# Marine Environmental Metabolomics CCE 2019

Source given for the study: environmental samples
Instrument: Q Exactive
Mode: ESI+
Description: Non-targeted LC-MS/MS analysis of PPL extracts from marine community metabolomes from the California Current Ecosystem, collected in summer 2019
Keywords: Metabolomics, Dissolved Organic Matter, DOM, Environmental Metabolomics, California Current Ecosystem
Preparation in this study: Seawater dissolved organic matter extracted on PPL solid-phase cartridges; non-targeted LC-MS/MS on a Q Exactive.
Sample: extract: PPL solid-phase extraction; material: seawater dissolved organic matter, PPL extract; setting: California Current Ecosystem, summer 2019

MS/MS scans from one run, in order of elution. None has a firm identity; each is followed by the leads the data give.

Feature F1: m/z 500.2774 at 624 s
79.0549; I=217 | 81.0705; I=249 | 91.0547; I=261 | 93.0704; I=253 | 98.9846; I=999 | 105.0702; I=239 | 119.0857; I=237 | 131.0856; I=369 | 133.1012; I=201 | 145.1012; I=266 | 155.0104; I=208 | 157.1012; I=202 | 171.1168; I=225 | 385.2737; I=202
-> Likely the lipid LPA 22:6 (C25H39O7P, [M+NH4]+).
Annotated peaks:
  171.1168 C13H15+
  157.1012 C12H13+
  155.0104 C3H8O5P+
  131.0856 C10H11+
  119.0857 C9H11+
  105.0702 C8H9+
  98.9846 H4O4P+
  93.0704 C7H9+
  91.0547 C7H7+
  81.0705 C6H9+
  79.0549 C6H7+

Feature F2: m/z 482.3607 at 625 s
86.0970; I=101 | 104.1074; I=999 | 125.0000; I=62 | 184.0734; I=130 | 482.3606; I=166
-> Likely the lipid LPC O-16:0 (C24H52NO6P, [M+H]+).
Annotated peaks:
  482.3606 C24H53NO6P+ precursor
  184.0734 C5H15NO4P+
  125.0000 C2H6O4P+
  104.1074 C5H14NO+
  86.0970 C5H12N+

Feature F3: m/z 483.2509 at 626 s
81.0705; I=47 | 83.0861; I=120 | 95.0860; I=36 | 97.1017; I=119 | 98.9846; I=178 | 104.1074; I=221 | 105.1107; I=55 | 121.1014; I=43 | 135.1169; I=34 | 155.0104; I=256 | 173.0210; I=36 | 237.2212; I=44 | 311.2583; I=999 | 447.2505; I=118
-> Best ion formula, uncertain: C25H40O7P+. This ion alone may not settle the call.
Annotated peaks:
  311.2583 C19H35O3+
  237.2212 C16H29O+
  155.0104 C3H8O5P+
  98.9846 H4O4P+
  97.1017 C7H13+
  83.0861 C6H11+
  81.0705 C6H9+
